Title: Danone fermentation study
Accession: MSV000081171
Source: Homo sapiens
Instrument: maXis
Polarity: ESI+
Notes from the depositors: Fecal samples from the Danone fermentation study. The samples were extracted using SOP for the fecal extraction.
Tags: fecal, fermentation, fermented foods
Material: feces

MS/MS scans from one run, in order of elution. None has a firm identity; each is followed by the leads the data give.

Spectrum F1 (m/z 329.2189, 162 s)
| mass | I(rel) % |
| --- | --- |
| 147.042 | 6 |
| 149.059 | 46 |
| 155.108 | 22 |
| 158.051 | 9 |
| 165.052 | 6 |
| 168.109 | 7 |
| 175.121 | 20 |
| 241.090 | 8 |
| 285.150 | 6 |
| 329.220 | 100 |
Composition C15H29N4O4+; not identified further. This scan alone may not settle the call.
Annotated peaks: 147.042 = C7H5N3O+•; 149.059 = C9H9O2+; 155.108 = C9H15O2+; 329.220 = precursor

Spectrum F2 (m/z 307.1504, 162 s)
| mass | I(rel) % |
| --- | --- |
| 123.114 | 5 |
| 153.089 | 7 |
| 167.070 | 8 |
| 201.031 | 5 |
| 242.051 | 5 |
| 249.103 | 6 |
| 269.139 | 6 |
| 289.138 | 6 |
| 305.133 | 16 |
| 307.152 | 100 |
Best ion formula, uncertain: C15H24NaO5+. This scan alone may not settle the call.

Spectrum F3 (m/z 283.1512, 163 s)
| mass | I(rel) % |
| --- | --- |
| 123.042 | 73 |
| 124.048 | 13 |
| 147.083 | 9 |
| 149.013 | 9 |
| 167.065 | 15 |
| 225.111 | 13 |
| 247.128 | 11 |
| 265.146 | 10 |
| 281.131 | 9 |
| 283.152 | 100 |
Best ion formula, uncertain: C13H24NaO5+. This ion alone may not settle the call.

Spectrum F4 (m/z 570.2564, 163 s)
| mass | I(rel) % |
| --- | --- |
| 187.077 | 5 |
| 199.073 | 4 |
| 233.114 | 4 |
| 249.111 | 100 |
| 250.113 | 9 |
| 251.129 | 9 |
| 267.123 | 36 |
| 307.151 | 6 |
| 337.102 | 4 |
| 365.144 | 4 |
Likely formula C27H36O12 ([M+NH4]+, ion C27H40NO12+). Likely class: Lignan glycosides.
Chance of each structure for C27H36O12 [M+NH4]+: Lyoniside, COc1cc(C2c3c(cc(OC)c(O)c3OC)CC(CO)C2COC2OCC(O)C(O)C2O)cc(OC)c1O 30%; other 70%
Annotated peaks: 249.111 = C14H17O4+; 267.123 = C14H19O5+

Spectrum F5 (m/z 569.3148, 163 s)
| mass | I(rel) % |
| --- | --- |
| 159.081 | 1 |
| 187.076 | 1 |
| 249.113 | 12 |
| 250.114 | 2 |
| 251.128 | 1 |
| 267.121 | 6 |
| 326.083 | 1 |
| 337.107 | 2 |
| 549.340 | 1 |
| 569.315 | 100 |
Likely dodecaethylene glycol, OCCOCCOCCOCCOCCOCCOCCOCCOCCOCCOCCOCCO (C24H50O13, [M+Na]+). This ion alone may not settle the call.
Annotated peaks: 159.081 = C11H11O+; 187.076 = C12H11O2+; 249.113 = C14H17O4+; 251.128 = C14H19O4+; 569.315 = precursor

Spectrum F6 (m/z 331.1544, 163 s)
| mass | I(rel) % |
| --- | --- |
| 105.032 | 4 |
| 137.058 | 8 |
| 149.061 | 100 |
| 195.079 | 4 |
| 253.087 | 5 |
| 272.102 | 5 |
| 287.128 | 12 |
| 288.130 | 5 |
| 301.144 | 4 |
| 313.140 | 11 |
Composition C19H23O5+; not identified further. This scan alone may not settle the call.

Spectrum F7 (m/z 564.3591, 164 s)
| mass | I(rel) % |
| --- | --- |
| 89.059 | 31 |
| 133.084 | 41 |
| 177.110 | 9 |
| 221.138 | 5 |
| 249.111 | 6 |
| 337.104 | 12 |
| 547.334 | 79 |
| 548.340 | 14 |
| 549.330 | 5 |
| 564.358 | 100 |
Likely dodecaethylene glycol, OCCOCCOCCOCCOCCOCCOCCOCCOCCOCCOCCOCCO (C24H50O13, [M+NH4]+). This scan alone may not settle the call.
Chance of each structure for C24H50O13 [M+NH4]+: dodecaethylene glycol, OCCOCCOCCOCCOCCOCCOCCOCCOCCOCCOCCOCCO 77%; other 23%
Annotated peaks: 89.059 = C4H9O2+ (piece *CCOCCO); 221.138 = C10H21O5+ (piece *CCOCCOCCOCCOCCO); 249.111 = C14H17O4+; 547.334 = C24H51O13+; 564.358 = precursor

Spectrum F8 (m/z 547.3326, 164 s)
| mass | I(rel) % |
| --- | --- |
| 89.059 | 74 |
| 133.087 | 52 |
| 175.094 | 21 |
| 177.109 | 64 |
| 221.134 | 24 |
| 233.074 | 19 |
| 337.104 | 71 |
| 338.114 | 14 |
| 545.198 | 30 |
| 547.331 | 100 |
Best ion formula, uncertain: C24H51O13+. This scan alone may not settle the call.

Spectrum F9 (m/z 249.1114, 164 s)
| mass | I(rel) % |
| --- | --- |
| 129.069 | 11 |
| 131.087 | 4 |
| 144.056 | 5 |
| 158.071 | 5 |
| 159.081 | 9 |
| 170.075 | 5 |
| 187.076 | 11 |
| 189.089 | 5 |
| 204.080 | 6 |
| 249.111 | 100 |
Composition C14H17O4+; not identified further. This scan alone may not settle the call.

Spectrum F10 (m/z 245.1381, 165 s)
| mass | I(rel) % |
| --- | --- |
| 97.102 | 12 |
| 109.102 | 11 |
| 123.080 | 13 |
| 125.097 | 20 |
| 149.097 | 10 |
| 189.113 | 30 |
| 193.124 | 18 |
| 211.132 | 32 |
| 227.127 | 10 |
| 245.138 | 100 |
Best ion formula, uncertain: C12H21O5+.

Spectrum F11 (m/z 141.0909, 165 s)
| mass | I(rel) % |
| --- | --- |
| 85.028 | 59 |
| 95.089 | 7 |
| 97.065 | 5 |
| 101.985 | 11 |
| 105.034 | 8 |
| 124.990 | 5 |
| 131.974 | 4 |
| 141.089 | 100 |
Mass differences fit C4H8 to 85.028. Small ions: 97.065 C6H9O+, 85.028 C4H5O2+. Tentative formulas, best first: C8H13O2+ (score 0.49, explains 43%).

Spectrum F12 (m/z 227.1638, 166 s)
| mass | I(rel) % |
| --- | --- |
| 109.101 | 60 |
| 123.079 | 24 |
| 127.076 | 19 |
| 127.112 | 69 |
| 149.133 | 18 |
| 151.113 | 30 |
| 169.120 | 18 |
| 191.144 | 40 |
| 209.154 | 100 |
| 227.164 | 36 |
Likely formula C13H22O3 ([M+H]+, ion C13H23O3+).
Chance of each structure for C13H22O3 [M+H]+: 6,6-dimethyl-2,5,10-undecanetrione, CC(=O)CCCC(C)(C)C(=O)CCC(C)=O 19%; other 81%
Annotated peaks: 109.101 = C8H13+; 123.079 = C8H11O+; 127.076 = C7H11O2+; 127.112 = C8H15O+; 149.133 = C11H17+; 191.144 = C13H19O+; 209.154 = C13H21O2+; 227.164 = precursor

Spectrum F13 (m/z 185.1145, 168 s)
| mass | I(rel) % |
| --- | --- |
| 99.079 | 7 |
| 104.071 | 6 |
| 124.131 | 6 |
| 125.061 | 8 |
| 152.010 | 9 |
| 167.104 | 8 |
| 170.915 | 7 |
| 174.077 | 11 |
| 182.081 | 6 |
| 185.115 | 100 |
Best ion formula, uncertain: C8H18NaO3+. This scan alone may not settle the call.

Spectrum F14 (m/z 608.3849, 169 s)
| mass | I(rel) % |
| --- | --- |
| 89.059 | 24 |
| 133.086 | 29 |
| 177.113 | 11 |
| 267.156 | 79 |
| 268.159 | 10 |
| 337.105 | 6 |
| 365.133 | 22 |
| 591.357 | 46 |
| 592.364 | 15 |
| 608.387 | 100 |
Composition C26H58NO14+; not identified further. This scan alone may not settle the call.

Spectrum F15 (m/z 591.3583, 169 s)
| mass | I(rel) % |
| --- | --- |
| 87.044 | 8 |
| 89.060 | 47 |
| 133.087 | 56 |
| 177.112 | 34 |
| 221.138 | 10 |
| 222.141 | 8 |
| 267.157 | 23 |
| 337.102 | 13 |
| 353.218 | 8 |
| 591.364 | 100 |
Small ions: 89.060 C4H9O2+, 87.044 C4H7O2+.

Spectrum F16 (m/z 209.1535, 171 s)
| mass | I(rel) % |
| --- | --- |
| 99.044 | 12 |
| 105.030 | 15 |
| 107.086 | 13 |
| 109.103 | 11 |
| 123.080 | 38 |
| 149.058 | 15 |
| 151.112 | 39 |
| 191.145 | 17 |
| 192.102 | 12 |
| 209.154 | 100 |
Composition C13H21O2+; not identified further.

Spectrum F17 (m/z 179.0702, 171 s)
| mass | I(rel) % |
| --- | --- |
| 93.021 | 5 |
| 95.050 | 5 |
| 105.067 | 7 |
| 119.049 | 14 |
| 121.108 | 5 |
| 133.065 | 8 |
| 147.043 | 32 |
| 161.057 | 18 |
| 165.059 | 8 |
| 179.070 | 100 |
Tentatively Coniferyl aldehyde, COc1cc(C=CC=O)ccc1O or a related isomer (C10H10O3, [M+H]+).

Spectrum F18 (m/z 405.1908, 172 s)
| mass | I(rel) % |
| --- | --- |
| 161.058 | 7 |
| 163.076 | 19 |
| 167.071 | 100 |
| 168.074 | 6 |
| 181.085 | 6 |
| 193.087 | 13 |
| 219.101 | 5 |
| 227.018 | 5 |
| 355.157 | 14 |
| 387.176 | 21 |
Likely formula C22H28O7 ([M+H]+, ion C22H29O7+). This scan alone may not settle the call.
Annotated peaks: 163.076 = C10H11O2+; 167.071 = C9H11O3+; 181.085 = C10H13O3+; 193.087 = C11H13O3+; 219.101 = C13H15O3+; 227.018 = C9H7O7+

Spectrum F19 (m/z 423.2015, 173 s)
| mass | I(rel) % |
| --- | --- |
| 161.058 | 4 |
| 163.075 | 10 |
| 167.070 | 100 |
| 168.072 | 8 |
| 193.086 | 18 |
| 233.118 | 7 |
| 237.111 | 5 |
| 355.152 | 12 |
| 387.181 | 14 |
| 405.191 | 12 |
Tentatively 5,5'-Dimethoxysecoisolariciresinol, COc1cc(CC(CO)C(CO)Cc2cc(OC)c(O)c(OC)c2)cc(OC)c1O (C22H30O8, [M+H]+). Likely class: Dibenzylbutane lignans.
Chance of each structure for C22H30O8 [M+H]+: 5,5'-Dimethoxysecoisolariciresinol, COc1cc(CC(CO)C(CO)Cc2cc(OC)c(O)c(OC)c2)cc(OC)c1O 58%; other 42%
Annotated peaks: 163.075 = C10H11O2+; 167.070 = C9H11O3+; 193.086 = C11H13O3+; 233.118 = C14H17O3+; 387.181 = C22H27O6+; 405.191 = C22H29O7+

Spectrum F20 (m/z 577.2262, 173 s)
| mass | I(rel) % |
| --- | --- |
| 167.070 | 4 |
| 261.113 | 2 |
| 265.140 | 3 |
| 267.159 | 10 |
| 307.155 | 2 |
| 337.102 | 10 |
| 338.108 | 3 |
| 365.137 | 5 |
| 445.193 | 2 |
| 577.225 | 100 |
Best ion formula, uncertain: C27H38NaO12+. This scan alone may not settle the call.

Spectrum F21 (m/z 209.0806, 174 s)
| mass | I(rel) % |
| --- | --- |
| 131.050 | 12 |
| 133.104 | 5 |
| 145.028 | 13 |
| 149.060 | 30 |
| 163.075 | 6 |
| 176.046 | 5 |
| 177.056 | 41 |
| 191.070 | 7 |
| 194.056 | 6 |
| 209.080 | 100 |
Composition C11H13O4+; not identified further.
Annotated peaks: 131.050 = C9H7O+; 145.028 = C9H5O2+; 149.060 = C9H9O2+; 163.075 = C10H11O2+; 191.070 = C11H11O3+; 209.080 = precursor

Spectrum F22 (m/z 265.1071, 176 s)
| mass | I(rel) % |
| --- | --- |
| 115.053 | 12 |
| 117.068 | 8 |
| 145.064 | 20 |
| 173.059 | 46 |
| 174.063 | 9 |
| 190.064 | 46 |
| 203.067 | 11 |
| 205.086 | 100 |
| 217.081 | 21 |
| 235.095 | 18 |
Composition C14H17O5+; not identified further. This scan alone may not settle the call.
Annotated peaks: 115.053 = C9H7+; 145.064 = C10H9O+; 173.059 = C11H9O2+; 205.086 = C12H13O3+; 235.095 = C13H15O4+

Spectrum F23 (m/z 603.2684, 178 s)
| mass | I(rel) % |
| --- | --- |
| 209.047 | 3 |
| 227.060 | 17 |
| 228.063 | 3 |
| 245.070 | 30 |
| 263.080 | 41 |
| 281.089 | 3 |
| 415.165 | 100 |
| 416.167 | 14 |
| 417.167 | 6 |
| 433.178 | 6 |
Tentative formulas, best first: C32H40N2NaO8+ (score 0.15, explains 98%).

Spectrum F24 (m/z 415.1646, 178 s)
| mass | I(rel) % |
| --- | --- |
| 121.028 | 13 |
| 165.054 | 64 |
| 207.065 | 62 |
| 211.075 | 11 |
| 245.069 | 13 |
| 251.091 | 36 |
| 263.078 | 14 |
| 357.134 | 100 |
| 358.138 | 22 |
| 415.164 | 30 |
Tentative formulas, best first: C17H27N4O6S+ (score 0.14, explains 83%).

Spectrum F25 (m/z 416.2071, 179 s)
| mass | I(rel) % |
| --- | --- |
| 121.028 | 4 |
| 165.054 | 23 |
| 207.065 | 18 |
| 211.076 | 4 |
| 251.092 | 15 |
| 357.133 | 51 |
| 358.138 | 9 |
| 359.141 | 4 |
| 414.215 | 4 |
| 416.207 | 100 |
Best ion formula, uncertain: C23H30NO6+.
Annotated peaks: 121.028 = C7H5O2+; 165.054 = C9H9O3+; 207.065 = C11H11O4+; 211.076 = C14H11O2+; 251.092 = C13H15O5+; 357.133 = C20H21O6+; 416.207 = precursor

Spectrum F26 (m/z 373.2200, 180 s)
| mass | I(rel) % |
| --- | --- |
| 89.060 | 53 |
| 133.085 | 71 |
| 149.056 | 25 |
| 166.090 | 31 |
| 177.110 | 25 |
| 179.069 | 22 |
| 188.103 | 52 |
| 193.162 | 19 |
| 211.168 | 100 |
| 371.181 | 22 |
Best ion formula, uncertain: C19H33O7+.

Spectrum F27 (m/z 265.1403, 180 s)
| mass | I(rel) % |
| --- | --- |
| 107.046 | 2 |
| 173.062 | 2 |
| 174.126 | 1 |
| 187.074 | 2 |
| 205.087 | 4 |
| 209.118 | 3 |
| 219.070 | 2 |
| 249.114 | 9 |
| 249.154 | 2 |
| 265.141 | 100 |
Best ion formula, uncertain: C13H22NaO4+. This scan alone may not settle the call.

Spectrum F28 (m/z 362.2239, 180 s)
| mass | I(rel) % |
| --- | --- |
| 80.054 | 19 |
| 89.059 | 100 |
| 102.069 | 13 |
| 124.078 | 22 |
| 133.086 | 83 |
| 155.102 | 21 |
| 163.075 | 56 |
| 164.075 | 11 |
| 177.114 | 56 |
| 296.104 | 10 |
Small ions: 133.086 C6H13O3+, 89.059 C4H9O2+.

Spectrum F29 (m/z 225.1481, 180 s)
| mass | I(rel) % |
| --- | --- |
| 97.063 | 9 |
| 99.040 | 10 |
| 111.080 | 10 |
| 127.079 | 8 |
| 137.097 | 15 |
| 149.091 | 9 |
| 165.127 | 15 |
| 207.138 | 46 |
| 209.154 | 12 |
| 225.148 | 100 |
Composition C13H21O3+; not identified further.

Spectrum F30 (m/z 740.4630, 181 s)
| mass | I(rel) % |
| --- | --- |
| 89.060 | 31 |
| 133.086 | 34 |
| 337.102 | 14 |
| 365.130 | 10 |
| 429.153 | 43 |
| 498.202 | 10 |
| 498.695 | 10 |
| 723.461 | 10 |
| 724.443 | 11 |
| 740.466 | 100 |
Best ion formula, uncertain: C32H70NO17+. This scan alone may not settle the call.

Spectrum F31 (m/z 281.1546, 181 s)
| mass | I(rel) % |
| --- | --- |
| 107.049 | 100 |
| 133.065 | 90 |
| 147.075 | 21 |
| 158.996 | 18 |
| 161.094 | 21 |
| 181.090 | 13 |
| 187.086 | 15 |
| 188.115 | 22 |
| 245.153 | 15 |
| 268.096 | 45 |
Composition C19H21O2+; not identified further. This scan alone may not settle the call.

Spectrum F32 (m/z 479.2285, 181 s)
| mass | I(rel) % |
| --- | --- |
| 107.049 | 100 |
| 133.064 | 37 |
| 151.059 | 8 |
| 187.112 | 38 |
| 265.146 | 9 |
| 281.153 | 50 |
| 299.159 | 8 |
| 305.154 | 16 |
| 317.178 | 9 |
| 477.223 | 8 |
Likely formula C25H34O9 ([M+H]+, ion C25H35O9+). This scan alone may not settle the call.
Chance of each structure for C25H34O9 [M+H]+: OCC1OC(OC(CCc2ccc(O)cc2)CC(O)CCc2ccc(O)cc2)C(O)C(O)C1O 31%; OCC1OC(OC(CCc2ccc(O)cc2)C(O)CCCc2ccc(O)cc2)C(O)C(O)C1O 4%; OCC1OC(OC(CCCCc2ccc(O)c(O)c2)CCc2ccc(O)cc2)C(O)C(O)C1O 3%; other 62%
Annotated peaks: 107.049 = C7H7O+; 133.064 = C9H9O+; 151.059 = C5H11O5+; 187.112 = C13H15O+; 281.153 = C19H21O2+

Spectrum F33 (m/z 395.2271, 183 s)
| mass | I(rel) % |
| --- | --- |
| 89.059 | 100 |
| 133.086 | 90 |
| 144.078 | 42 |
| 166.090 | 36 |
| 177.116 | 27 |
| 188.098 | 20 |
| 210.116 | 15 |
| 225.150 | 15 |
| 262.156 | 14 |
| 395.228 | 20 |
Small ions: 133.086 C6H13O3+.

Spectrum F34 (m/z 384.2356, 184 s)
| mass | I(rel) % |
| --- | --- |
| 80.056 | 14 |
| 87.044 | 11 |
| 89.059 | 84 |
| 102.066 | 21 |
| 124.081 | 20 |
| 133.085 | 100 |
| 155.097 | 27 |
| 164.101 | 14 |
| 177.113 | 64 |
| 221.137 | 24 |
Small ions: 102.066 C3H8N3O+, 87.044 C4H7O2+.
